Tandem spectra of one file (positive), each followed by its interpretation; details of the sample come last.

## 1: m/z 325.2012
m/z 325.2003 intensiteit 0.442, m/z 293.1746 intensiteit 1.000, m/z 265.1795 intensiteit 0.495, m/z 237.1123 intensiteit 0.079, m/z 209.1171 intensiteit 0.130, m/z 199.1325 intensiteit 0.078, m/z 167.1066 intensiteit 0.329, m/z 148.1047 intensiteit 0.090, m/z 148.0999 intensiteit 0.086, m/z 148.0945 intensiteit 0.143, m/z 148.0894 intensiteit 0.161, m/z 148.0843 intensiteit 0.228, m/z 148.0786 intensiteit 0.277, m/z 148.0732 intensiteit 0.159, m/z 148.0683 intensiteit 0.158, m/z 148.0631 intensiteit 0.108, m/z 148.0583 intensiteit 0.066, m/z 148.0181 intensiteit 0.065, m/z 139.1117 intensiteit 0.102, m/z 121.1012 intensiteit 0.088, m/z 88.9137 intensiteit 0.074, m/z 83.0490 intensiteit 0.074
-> C18H29O5+; most likely C18H28O5 as [M+H]+. No structure assigned. RT = 14.0 min.
Assigned peaks: 83.0490: C5H7O+; 121.1012: C9H13+; 139.1117: C9H15O+; 167.1066: C10H15O2+; 199.1325: C11H19O3+; 209.1171: C12H17O3+; 237.1123: C13H17O4+ (C5H12O lost); 265.1795: C16H25O3+ (C2H4O2 lost); 293.1746: C17H25O4+ (CH4O lost); 325.2003: precursor

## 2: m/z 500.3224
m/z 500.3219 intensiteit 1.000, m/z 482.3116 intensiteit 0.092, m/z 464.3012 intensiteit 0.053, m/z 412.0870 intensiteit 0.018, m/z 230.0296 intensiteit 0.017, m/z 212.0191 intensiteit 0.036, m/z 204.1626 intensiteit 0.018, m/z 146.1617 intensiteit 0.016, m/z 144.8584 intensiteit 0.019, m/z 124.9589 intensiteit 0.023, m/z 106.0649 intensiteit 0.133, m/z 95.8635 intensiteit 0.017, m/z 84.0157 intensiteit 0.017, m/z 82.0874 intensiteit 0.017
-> Mass differences fit H2O to 482.3116, 2 H2O to 464.3012. Candidate ion formulas, none certain: C26H46NO8+, score 0.92. Top candidate: [M+H]+ of C26H45NO8. Assuming C26H46NO8+: peaks explained: 482.3116 C26H44NO7+, 464.3012 C26H42NO6+, 230.0296 C8H8NO7+, 212.0191 C8H6NO6+, 106.0649 C7H8N+. RT = 14.0 min

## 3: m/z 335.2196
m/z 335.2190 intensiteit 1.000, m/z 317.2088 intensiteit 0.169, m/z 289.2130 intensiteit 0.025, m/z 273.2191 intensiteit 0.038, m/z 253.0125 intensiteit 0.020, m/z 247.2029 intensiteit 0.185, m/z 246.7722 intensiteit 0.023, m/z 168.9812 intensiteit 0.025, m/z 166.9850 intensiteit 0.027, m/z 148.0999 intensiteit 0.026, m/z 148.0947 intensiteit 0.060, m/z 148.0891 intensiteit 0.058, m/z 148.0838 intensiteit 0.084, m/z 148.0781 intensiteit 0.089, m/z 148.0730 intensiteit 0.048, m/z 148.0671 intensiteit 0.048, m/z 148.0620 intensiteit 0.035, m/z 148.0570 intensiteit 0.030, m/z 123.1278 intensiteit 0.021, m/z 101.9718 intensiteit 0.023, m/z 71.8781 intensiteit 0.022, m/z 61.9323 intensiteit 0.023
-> Ion formula probably C18H32NaO4+. RT = 14.1 min

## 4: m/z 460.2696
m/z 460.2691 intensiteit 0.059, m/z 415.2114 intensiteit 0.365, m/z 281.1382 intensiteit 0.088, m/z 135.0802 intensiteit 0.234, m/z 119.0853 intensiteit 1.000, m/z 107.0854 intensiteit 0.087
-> Mass differences fit C2H7N to 415.2114. Candidate ion formulas, none certain: C26H38NO6+, score 0.86. Assuming C26H38NO6+: fragments: 415.2114 C24H31O6+, 281.1382 C15H21O5+, 135.0802 C9H11O+, 119.0853 C9H11+, 107.0854 C8H11+. RT = 14.1 min

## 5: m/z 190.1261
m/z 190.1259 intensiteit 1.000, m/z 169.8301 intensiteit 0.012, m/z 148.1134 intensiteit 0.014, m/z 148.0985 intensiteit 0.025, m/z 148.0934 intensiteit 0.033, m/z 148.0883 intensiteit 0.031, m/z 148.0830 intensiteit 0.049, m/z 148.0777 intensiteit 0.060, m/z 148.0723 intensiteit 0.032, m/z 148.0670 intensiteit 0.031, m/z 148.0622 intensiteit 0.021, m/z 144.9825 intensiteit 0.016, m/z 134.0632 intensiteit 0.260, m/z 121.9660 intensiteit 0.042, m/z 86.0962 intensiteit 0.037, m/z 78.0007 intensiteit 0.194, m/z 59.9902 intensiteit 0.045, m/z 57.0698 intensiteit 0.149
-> Ion formula probably C9H20NOS+. A better scan would help confirm this. RT = 14.2 min.
Assigned peaks: 57.0698: C4H9+; 59.9902: CH2NS+; 78.0007: CH4NOS+; 86.0962: C5H12N+; 134.0632: C5H12NOS+ (C4H8 lost); 190.1259: precursor

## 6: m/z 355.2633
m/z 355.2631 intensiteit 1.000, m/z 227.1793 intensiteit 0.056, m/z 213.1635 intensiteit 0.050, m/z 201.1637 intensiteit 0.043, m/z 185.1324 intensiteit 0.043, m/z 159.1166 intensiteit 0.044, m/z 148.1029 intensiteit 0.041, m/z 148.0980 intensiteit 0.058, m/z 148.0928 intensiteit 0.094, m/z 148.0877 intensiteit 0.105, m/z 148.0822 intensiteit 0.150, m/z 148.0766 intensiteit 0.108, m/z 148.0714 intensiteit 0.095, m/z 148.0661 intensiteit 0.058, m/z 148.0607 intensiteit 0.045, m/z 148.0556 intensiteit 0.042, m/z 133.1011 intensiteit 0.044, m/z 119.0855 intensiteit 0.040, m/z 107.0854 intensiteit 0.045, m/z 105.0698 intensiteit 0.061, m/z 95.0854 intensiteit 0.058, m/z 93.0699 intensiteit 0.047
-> Ion formula probably C24H35O2+. RT = 14.2 min

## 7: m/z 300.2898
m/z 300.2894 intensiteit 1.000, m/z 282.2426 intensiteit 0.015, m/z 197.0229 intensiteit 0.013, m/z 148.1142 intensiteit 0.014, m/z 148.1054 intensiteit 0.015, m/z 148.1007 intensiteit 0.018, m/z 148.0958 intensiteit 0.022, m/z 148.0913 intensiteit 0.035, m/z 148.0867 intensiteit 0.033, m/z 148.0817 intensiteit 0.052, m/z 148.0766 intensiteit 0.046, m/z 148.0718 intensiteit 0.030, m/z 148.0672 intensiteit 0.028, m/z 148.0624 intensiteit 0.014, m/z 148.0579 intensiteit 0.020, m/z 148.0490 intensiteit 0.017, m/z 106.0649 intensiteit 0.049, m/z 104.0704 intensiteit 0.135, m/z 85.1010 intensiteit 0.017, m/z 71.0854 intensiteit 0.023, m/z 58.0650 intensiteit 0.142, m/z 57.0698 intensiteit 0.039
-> The ion is C18H38NO2+. RT = 14.2 min

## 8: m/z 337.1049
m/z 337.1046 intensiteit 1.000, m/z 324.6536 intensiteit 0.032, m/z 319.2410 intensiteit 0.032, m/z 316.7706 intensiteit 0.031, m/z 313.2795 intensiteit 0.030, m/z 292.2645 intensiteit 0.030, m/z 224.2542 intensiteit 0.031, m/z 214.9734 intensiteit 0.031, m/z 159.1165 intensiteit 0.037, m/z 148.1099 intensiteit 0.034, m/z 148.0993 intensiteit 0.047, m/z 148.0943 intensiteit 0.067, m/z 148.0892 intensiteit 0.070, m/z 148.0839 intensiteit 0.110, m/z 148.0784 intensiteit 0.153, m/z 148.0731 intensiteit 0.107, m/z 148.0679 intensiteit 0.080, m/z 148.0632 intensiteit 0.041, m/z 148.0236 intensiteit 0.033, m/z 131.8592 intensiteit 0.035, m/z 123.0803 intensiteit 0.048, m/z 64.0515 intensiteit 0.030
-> Fragments with one fitting formula: 159.1165 C12H15+, 123.0803 C8H11O+. RT = 14.3 min

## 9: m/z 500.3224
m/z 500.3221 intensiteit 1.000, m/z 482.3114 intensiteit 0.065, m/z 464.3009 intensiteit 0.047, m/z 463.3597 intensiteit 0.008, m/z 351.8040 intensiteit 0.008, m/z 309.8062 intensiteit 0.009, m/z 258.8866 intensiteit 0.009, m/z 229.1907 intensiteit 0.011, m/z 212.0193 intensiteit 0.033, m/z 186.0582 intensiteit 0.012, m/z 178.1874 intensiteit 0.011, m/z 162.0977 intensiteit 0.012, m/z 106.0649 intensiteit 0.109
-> Mass differences fit H2O to 482.3114, 2 H2O to 464.3009. Candidate ion formulas, none certain: C26H46NO8+, score 0.95. Top candidate: [M+H]+ of C26H45NO8. Assuming C26H46NO8+: main product ions: 482.3114 C26H44NO7+, 464.3009 C26H42NO6+, 212.0193 C8H6NO6+, 106.0649 C7H8N+. RT = 14.4 min

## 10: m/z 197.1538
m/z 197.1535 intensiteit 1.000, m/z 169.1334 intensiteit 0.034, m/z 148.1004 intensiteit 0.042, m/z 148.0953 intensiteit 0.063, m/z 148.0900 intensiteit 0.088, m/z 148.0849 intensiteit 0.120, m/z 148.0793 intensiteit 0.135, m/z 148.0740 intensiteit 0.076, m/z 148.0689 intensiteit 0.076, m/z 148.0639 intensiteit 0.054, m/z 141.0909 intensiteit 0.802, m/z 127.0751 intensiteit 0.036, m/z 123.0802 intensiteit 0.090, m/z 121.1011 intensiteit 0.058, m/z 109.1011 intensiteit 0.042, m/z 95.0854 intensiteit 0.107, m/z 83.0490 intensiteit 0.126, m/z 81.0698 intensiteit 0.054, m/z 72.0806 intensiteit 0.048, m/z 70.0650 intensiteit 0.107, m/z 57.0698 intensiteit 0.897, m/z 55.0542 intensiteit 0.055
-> Mass differences fit C4H8 to 141.0909. Fragments with one fitting formula: 141.0909 C8H13O2+, 123.0802 C8H11O+, 121.1011 C9H13+, 95.0854 C7H11+, 83.0490 C5H7O+, 81.0698 C6H9+, 57.0698 C4H9+, 55.0542 C4H7+. RT = 14.4 min

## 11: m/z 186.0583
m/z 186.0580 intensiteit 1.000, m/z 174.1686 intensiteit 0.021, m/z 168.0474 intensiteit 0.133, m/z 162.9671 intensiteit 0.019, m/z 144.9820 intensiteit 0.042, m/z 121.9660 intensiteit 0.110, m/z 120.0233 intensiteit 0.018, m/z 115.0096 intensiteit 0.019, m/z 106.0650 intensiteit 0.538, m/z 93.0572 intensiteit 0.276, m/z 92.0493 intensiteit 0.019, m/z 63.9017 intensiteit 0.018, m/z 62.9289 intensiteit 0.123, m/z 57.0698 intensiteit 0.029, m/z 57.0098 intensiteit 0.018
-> Ion formula probably C8H12NO2S+. RT = 14.4 min.
Assigned peaks: 57.0698: C4H9+; 93.0572: C6H7N+•; 106.0650: C7H8N+ (CH4O2S lost); 168.0474: C8H10NOS+ (H2O lost); 186.0580: precursor

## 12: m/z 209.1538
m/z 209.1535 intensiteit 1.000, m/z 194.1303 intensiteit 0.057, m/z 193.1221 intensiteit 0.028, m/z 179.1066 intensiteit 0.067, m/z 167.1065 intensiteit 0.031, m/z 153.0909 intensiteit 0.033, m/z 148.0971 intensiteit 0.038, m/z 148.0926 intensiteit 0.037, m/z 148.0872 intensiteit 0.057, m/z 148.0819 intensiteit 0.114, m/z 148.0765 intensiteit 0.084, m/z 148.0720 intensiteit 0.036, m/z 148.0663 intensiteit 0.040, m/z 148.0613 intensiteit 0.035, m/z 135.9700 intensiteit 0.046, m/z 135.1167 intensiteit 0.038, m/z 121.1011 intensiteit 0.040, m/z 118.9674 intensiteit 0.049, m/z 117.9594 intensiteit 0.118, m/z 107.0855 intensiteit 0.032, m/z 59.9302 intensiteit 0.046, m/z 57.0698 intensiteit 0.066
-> Ion formula probably C13H21O2+. RT = 14.4 min

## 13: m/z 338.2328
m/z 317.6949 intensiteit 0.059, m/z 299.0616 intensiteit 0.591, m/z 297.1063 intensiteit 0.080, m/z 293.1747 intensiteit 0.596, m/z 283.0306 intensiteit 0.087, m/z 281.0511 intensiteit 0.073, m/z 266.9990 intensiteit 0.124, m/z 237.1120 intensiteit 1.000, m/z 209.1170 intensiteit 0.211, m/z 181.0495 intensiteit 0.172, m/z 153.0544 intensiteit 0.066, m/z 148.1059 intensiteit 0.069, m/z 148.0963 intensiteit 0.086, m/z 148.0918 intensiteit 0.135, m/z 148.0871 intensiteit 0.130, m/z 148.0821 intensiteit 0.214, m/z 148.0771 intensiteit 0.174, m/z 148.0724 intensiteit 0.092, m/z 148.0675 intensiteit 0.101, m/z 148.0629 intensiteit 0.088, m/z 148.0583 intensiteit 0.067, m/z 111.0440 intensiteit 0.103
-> Ion formula probably C19H32NO4+. RT = 14.5 min.
Assigned peaks: 111.0440: C6H7O2+; 153.0544: C8H9O3+; 181.0495: C9H9O4+; 209.1170: C12H17O3+; 237.1120: C13H17O4+; 293.1747: C17H25O4+ (C2H7N lost)

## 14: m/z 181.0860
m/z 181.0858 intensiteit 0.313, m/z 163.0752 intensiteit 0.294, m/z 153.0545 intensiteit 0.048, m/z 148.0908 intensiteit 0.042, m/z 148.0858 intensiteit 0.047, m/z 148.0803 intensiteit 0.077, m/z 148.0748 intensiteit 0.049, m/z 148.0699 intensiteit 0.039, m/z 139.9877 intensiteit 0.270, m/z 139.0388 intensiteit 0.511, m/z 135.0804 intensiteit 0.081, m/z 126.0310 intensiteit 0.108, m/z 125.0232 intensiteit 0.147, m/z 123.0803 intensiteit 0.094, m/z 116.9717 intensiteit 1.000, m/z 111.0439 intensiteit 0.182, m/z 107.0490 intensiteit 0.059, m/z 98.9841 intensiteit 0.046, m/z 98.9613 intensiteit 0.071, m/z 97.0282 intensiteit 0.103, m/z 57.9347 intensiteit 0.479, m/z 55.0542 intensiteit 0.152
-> C10H13O3+; most likely C10H12O3 as [M+H]+. No structure assigned. RT = 14.5 min

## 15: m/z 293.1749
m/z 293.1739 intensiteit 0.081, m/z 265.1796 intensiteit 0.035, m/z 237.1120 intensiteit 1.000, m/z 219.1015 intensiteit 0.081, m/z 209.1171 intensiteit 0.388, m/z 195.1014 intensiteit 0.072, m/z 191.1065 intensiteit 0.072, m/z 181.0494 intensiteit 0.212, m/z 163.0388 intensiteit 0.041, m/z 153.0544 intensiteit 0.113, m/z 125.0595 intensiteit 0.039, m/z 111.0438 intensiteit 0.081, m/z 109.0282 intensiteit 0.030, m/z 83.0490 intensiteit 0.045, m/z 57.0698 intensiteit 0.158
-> C17H25O4+; most likely C17H24O4 as [M+H]+. No structure assigned. RT = 14.5 min.
Assigned peaks: 57.0698: C4H9+; 83.0490: C5H7O+; 111.0438: C6H7O2+; 153.0544: C8H9O3+; 163.0388: C9H7O3+; 181.0494: C9H9O4+; 191.1065: C12H15O2+; 195.1014: C11H15O3+ (C6H10O lost); 209.1171: C12H17O3+ (C5H8O lost); 219.1015: C13H15O3+ (C4H10O lost); 237.1120: C13H17O4+ (C4H8 lost); 293.1739: precursor

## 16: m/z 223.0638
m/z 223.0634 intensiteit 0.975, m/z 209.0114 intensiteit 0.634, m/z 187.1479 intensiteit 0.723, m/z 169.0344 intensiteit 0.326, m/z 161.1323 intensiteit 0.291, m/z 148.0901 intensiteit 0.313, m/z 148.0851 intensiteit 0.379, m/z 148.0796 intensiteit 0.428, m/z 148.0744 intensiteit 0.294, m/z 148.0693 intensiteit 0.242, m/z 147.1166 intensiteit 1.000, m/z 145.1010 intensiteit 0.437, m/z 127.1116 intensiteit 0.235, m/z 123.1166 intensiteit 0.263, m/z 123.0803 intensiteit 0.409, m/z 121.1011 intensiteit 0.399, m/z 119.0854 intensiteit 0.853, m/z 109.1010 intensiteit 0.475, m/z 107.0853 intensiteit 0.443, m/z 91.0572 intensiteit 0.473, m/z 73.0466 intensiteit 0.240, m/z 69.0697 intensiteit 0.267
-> Fragments with one fitting formula: 127.1116 C8H15O+, 119.0854 C9H11+, 107.0853 C8H11+, 69.0697 C5H9+. RT = 14.5 min

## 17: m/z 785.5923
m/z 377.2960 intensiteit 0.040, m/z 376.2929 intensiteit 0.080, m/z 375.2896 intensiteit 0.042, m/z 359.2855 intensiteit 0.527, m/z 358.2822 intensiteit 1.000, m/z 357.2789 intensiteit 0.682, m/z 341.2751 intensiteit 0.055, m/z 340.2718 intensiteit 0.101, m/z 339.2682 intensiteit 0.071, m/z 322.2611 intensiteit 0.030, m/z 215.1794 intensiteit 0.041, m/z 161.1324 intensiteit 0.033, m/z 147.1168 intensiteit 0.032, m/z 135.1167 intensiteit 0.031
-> The ion is C48H81O8+. Much of the strong signal is not assigned to this ion. RT = 14.5 min

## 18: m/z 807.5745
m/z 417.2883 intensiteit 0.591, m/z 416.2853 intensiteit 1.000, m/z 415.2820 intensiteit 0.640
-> Ion formula probably C48H80NaO8+. A better scan would help confirm this. RT = 14.5 min

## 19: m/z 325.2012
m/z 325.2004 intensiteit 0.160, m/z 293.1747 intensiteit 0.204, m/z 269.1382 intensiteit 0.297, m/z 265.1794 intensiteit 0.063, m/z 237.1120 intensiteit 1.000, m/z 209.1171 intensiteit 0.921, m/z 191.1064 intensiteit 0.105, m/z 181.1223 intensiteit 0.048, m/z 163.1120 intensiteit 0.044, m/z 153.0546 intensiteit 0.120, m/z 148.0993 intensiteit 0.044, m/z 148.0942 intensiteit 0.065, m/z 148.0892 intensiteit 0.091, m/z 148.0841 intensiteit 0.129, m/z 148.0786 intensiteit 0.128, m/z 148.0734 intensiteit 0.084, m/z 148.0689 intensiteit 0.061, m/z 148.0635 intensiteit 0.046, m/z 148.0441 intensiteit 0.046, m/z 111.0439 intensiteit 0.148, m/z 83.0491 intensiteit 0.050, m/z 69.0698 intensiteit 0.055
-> C18H29O5+; most likely C18H28O5 as [M+H]+. No structure assigned. RT = 14.6 min.
Assigned peaks: 69.0698: C5H9+; 83.0491: C5H7O+; 111.0439: C6H7O2+; 153.0546: C8H9O3+; 163.1120: C11H15O+; 181.1223: C11H17O2+; 191.1064: C12H15O2+; 209.1171: C12H17O3+; 237.1120: C13H17O4+ (C5H12O lost); 265.1794: C16H25O3+ (C2H4O2 lost); 269.1382: C14H21O5+ (C4H8 lost); 293.1747: C17H25O4+ (CH4O lost); 325.2004: precursor

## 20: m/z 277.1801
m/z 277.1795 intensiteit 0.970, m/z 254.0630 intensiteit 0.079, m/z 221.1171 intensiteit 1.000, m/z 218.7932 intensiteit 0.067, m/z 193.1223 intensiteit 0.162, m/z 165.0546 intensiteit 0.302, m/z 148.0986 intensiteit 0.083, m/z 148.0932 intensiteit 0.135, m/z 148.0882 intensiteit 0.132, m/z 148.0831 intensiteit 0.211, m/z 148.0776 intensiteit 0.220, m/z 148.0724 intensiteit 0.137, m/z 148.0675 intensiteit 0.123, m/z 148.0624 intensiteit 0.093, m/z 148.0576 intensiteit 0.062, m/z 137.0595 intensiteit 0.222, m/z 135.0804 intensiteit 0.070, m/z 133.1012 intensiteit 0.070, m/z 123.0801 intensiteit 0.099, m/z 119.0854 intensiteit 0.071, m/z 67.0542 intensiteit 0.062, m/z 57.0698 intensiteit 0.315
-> C17H25O3+; most likely C17H24O3 as [M+H]+. No structure assigned. RT = 14.6 min.
Assigned peaks: 57.0698: C4H9+; 67.0542: C5H7+; 119.0854: C9H11+; 123.0801: C8H11O+; 133.1012: C10H13+; 135.0804: C9H11O+; 137.0595: C8H9O2+; 165.0546: C9H9O3+; 193.1223: C12H17O2+ (C5H8O lost); 221.1171: C13H17O3+ (C4H8 lost); 277.1795: precursor

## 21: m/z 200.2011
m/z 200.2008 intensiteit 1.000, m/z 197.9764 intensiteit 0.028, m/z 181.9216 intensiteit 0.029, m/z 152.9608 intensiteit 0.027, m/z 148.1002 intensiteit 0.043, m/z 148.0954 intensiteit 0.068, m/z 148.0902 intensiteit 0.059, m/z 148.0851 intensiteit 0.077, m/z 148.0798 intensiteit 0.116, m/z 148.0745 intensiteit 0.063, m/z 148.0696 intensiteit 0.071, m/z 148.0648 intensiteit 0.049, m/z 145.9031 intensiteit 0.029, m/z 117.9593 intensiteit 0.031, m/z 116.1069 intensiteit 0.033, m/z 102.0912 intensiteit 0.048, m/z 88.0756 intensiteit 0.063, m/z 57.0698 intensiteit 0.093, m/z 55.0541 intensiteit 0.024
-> C12H26NO+; most likely C12H25NO as [M+H]+. No structure assigned. RT = 14.7 min

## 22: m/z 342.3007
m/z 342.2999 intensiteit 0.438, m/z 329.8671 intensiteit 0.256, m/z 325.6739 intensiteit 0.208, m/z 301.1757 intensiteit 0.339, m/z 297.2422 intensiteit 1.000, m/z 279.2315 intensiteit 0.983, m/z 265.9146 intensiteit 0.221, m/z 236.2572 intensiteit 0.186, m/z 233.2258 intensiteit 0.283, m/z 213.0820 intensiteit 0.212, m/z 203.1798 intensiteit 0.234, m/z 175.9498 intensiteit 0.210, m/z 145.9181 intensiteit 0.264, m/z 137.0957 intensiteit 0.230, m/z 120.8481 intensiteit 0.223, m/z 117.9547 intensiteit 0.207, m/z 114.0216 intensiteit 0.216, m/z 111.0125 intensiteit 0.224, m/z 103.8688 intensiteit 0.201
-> Ion formula probably C20H40NO3+. RT = 14.7 min

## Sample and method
Source: Escherichia coli
MS platform: Orbitrap Fusion Lumos
Preparation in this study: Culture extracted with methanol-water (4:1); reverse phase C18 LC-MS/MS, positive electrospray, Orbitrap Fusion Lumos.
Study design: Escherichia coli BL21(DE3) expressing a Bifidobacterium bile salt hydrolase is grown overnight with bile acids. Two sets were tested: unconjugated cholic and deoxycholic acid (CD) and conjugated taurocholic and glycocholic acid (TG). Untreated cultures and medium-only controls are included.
Sample: treatment: untreated; genotype: expressing Bifidobacterium bile salt hydrolase; method: C18 reverse phase, positive ESI, Orbitrap Fusion Lumos; bile acid set: unconjugated (CD); strain: BL21(DE3); material: bacterial culture; extract: methanol-water (4:1)
Study: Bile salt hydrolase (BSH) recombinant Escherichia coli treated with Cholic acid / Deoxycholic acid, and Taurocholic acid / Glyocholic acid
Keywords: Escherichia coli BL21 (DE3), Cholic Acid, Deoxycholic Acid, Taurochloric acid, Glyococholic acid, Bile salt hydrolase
